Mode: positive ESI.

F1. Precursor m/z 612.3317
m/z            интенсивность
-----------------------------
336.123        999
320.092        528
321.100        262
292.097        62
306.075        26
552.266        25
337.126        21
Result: Formula candidates: C38H46NO6+ (90% of fragment height). If C38H46NO6+: fragment formulas: 336.123 C20H18NO4+, 320.092 C19H14NO4+, 292.097 C18H14NO3+. Energy setting: 27.5.

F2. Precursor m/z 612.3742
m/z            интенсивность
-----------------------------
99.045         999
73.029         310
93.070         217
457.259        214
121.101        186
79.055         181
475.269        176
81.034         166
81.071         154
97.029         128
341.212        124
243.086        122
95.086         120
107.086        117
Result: C32H54NO10+; most likely C32H50O10 as [M+NH4]+. No structure assigned. Energy setting: 27.5.
Fragment ions: 243.086: C11H15O6+ | 121.101: C9H13+ | 107.086: C8H11+ | 99.045: C5H7O2+ | 97.029: C5H5O2+ | 95.086: C7H11+ | 93.070: C7H9+ | 81.071: C6H9+ | 81.034: C5H5O+ | 79.055: C6H7+ | 73.029: C3H5O2+

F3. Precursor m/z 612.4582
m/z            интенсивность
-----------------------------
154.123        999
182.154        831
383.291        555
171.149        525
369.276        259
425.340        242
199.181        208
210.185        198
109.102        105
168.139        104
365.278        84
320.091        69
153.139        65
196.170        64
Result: Formula candidates: C33H62N3O7+ (89% of fragment height). By mass alone: 171.149 C9H19N2O+, 168.139 C10H18NO+, 154.123 C9H16NO+, 153.139 C9H17N2+, 109.102 C8H13+. Energy setting: 27.5.

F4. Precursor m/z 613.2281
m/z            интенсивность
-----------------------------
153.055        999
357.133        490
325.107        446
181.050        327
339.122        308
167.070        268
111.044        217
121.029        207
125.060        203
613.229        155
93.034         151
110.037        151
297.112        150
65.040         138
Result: C32H37O12+; most likely C32H36O12 as [M+H]+. No structure assigned. Energy setting: 27.5.
Possible structures for C32H36O12 [M+H]+ (probability): COc1cc(C(=O)C(CO)Oc2c(OC)cc(C3Oc4c(OC)cc(C=CCO)cc4C3CO)cc2OC)cc(OC)c1O (in silico): 0.15 | none of these: 0.85
Fragment ions: 613.229: C32H37O12+ (precursor) | 357.133: C20H21O6+ | 339.122: C20H19O5+ | 325.107: C19H17O5+ | 297.112: C18H17O4+ | 181.050: C9H9O4+ | 167.070: C9H11O3+ | 153.055: C8H9O3+ | 125.060: C7H9O2+ | 121.029: C7H5O2+ | 111.044: C6H7O2+ | 110.037: C6H6O2+• | 93.034: C6H5O+ | 65.040: C5H5+

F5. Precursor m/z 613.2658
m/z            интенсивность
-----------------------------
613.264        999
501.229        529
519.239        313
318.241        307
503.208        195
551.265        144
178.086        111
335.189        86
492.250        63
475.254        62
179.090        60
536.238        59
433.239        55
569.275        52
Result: Formula candidates: C34H37N4O7+ (100% of fragment height). Energy setting: 27.5.

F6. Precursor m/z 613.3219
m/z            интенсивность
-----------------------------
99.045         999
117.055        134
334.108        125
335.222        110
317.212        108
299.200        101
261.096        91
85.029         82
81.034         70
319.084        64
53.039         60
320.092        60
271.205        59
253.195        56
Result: Ion formula probably C31H49O12+. Energy setting: 27.5.
Fragment ions: 335.222: C20H31O4+ | 317.212: C20H29O3+ | 299.200: C20H27O2+ | 271.205: C19H27O+ | 261.096: C11H17O7+ | 253.195: C19H25+ | 117.055: C5H9O3+ | 99.045: C5H7O2+ | 85.029: C4H5O2+ | 81.034: C5H5O+ | 53.039: C4H5+

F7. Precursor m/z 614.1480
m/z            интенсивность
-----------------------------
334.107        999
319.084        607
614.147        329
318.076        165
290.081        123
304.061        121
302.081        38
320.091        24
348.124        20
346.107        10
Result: Formula candidates: C27H29NNaO14+ (100% of fragment height); C22H33NO17P+ (100% of fragment height). Energy setting: 27.5.

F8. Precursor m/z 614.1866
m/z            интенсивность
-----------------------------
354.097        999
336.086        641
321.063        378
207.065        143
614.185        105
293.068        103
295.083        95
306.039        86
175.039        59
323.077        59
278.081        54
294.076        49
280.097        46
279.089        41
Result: Formula candidates: C30H32NO13+ (97% of fragment height). If C30H32NO13+: fragment formulas: 354.097 C19H16NO6+, 336.086 C19H14NO5+, 323.077 C15H15O8+, 294.076 C17H12NO4+, 280.097 C17H14NO3+, 278.081 C17H12NO3+, 207.065 C11H11O4+, 175.039 C10H7O3+. Energy setting: 27.5.

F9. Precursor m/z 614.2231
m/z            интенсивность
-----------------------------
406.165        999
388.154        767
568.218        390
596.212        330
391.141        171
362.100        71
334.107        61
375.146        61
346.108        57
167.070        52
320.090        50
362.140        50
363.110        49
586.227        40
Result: C31H36NO12+; most likely C31H35NO12 as [M+H]+. No structure assigned. Energy setting: 27.5.
Fragment ions: 596.212: C31H34NO11+ | 586.227: C30H36NO11+ | 568.218: C30H34NO10+ | 406.165: C24H24NO5+ | 391.141: C20H23O8+ | 388.154: C24H22NO4+ | 375.146: C20H23O7+ | 362.140: C22H20NO4+ | 346.108: C21H16NO4+ | 334.107: C20H16NO4+ | 167.070: C9H11O3+

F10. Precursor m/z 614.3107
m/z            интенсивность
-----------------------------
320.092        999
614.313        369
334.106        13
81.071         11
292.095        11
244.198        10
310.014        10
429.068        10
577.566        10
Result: Formula candidates: C37H44NO7+ (77% of fragment height); C30H49NO10P+ (77% of fragment height). Energy setting: 27.5.

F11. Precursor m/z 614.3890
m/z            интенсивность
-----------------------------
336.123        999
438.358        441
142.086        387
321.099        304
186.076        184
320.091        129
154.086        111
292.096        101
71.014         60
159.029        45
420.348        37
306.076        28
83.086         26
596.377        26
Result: Mass differences fit C6H8O6 to 438.358. By mass alone: 154.086 C8H12NO2+, 142.086 C7H12NO2+. Energy setting: 27.5.

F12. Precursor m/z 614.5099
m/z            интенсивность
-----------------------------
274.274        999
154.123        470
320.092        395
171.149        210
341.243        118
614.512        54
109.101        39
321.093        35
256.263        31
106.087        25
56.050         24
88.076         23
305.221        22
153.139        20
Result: By mass alone: 171.149 C9H19N2O+, 154.123 C9H16NO+. Energy setting: 27.5.

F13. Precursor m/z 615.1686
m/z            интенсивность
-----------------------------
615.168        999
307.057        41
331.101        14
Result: C28H32NaO14+; most likely C28H32O14 as [M+Na]+. No structure assigned. Energy setting: 27.5.
Possible structures for C28H32O14 [M+Na]+ (probability): Biochanin A 7-O-rutinoside, COc1ccc(-c2coc3cc(OC4OC(COC5OC(C)C(O)C(O)C5O)C(O)C(O)C4O)cc(O)c3c2=O)cc1: 0.08 | Fortunellin, COc1ccc(-c2cc(=O)c3c(O)cc(OC4OC(CO)C(O)C(O)C4OC4OC(C)C(O)C(O)C4O)cc3o2)cc1: 0.05 | none of these: 0.87
Fragment ions: 615.168: C28H32NaO14+ (precursor) | 331.101: C12H20NaO9+ | 307.057: C16H12NaO5+

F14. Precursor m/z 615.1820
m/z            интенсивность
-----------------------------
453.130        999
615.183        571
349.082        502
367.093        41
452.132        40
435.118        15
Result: Formula candidates: C29H31N2O13+ (100% of fragment height). Mass differences fit C6H10O5 to 453.130. Energy setting: 27.5.

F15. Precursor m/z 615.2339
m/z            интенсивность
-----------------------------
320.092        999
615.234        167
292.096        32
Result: Ion formula probably C34H35N2O9+. Energy setting: 27.5.
Fragment ions: 615.234: C34H35N2O9+ (precursor) | 320.092: C19H14NO4+

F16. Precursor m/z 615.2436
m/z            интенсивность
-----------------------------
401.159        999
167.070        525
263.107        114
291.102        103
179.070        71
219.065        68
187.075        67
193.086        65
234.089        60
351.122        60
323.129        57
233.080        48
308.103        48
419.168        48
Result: C32H39O12+; most likely C32H38O12 as [M+H]+. No structure assigned. Likely class: Furanoid lignans. Energy setting: 27.5.
Fragment ions: 401.159: C22H25O7+ | 351.122: C21H19O5+ | 323.129: C20H19O4+ | 291.102: C19H15O3+ | 263.107: C18H15O2+ | 233.080: C13H13O4+ | 219.065: C12H11O4+ | 193.086: C11H13O3+ | 187.075: C12H11O2+ | 179.070: C10H11O3+ | 167.070: C9H11O3+

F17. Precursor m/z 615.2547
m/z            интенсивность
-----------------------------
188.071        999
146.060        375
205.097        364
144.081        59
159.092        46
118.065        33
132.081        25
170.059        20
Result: Formula candidates: C31H39N2O11+ (96% of fragment height). By mass alone: 144.081 C10H10N+. Energy setting: 27.5.

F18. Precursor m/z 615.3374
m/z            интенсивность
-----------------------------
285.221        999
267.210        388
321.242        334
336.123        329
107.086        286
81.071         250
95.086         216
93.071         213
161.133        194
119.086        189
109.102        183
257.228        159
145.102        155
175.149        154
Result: Ion formula probably C31H51O12+. Energy setting: 27.5.
Fragment ions: 321.242: C20H33O3+ | 285.221: C20H29O+ | 267.210: C20H27+ | 257.228: C19H29+ | 175.149: C13H19+ | 161.133: C12H17+ | 145.102: C11H13+ | 119.086: C9H11+ | 109.102: C8H13+ | 107.086: C8H11+ | 95.086: C7H11+ | 93.071: C7H9+ | 81.071: C6H9+

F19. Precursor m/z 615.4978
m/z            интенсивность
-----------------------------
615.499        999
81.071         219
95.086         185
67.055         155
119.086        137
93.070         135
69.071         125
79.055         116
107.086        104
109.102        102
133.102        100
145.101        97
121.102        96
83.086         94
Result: C39H67O5+; most likely C39H66O5 as [M+H]+. No structure assigned. Likely class: Glycerolipids. Energy setting: 27.5.
Fragment ions: 615.499: C39H67O5+ (precursor) | 145.101: C11H13+ | 133.102: C10H13+ | 121.102: C9H13+ | 119.086: C9H11+ | 109.102: C8H13+ | 107.086: C8H11+ | 95.086: C7H11+ | 93.070: C7H9+ | 83.086: C6H11+ | 81.071: C6H9+ | 79.055: C6H7+ | 69.071: C5H9+ | 67.055: C5H7+

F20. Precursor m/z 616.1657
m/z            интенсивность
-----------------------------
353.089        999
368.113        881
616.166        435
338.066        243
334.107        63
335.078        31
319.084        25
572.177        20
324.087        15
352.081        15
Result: Formula candidates: C29H30NO14+ (100% of fragment height). If C29H30NO14+: fragments: 368.113 C20H18NO6+, 338.066 C18H12NO6+, 334.107 C20H16NO4+. Energy setting: 27.5.

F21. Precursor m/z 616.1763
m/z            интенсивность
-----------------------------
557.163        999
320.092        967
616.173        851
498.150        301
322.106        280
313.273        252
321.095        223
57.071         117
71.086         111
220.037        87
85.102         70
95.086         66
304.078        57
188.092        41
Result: Formula candidates: C24H36NNaO14P+ (86% of fragment height). By mass alone: 95.086 C7H11+, 85.102 C6H13+. Energy setting: 27.5.

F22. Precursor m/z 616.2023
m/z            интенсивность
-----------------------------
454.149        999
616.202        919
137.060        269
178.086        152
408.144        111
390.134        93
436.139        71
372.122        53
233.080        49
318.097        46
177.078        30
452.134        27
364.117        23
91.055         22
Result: Ion formula probably C30H34NO13+. Energy setting: 27.5.
Fragment ions: 616.202: C30H34NO13+ (precursor) | 454.149: C24H24NO8+ | 436.139: C24H22NO7+ | 408.144: C23H22NO6+ | 390.134: C23H20NO5+ | 372.122: C23H18NO4+ | 318.097: C16H16NO6+ | 233.080: C13H13O4+ | 178.086: C10H12NO2+ | 137.060: C8H9O2+

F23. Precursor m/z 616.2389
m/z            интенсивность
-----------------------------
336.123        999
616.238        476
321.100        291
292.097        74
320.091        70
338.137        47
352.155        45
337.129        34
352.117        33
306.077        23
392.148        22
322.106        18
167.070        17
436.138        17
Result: Formula candidates: C31H38NO12+ (97% of fragment height). If C31H38NO12+: peaks explained: 352.155 C21H22NO4+, 336.123 C20H18NO4+, 320.091 C19H14NO4+, 292.097 C18H14NO3+. Energy setting: 27.5.

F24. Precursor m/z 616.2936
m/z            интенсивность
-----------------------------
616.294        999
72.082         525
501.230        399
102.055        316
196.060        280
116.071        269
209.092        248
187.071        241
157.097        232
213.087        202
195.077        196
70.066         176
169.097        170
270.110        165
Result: Ion formula probably C25H42N7O11+. Energy setting: 27.5.
Fragment ions: 616.294: C25H42N7O11+ (precursor) | 501.230: C20H33N6O9+ | 213.087: C9H13N2O4+ | 209.092: C10H13N2O3+ | 196.060: C9H10NO4+ | 195.077: C9H11N2O3+ | 187.071: C7H11N2O4+ | 169.097: C8H13N2O2+ | 157.097: C7H13N2O2+ | 116.071: C5H10NO2+ | 102.055: C4H8NO2+ | 72.082: C4H10N+ | 70.066: C4H8N+

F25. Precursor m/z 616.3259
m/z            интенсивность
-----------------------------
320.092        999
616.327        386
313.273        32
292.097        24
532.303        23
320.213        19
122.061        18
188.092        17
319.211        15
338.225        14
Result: Formula candidates: C37H46NO7+ (93% of fragment height). Energy setting: 27.5.

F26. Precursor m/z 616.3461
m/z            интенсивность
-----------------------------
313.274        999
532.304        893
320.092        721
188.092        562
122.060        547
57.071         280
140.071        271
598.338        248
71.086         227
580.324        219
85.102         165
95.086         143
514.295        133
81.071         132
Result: Formula candidates: C27H55NO12P+ (87% of fragment height); C34H50NO9+ (82% of fragment height); C32H51NNaO9+ (87% of fragment height). If right, neutral C27H54NO12P, [M+H]+. If C27H55NO12P+: main product ions: 598.338 C27H53NO11P+, 580.324 C27H51NO10P+, 532.304 C26H47NO8P+, 514.295 C26H45NO7P+, 313.274 C19H37O3+, 188.092 C8H14NO4+, 140.071 C7H10NO2+, 122.060 C7H8NO+, 95.086 C7H11+, 85.102 C6H13+, 81.071 C6H9+, 71.086 C5H11+, 57.071 C4H9+. Mass differences fit H2O to 598.338, 2 H2O to 580.324. Energy setting: 27.5.

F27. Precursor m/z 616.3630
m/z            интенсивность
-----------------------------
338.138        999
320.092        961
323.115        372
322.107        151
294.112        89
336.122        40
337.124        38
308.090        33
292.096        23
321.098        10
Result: Formula candidates: C31H55NO9P+ (100% of fragment height). Energy setting: 27.5.

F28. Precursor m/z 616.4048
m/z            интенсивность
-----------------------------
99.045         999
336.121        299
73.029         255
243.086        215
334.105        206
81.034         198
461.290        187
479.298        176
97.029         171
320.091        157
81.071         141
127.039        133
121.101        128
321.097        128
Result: By mass alone: 127.039 C6H7O3+, 121.101 C9H13+, 99.045 C5H7O2+, 97.029 C5H5O2+, 81.071 C6H9+, 81.034 C5H5O+. Energy setting: 27.5.

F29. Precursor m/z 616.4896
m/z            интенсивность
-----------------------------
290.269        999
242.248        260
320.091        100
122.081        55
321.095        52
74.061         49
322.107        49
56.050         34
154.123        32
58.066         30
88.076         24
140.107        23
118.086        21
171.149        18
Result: Formula candidates: C33H66N3O7+ (84% of fragment height). By mass alone: 122.081 C4H12NO3+. Energy setting: 27.5.

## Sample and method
Source given for the study: Coptis chinensis
Mass spectrometer: Q Exactive
Study: Reference metabolome of Coptis chinensis, several tissues, redundant spectra removed
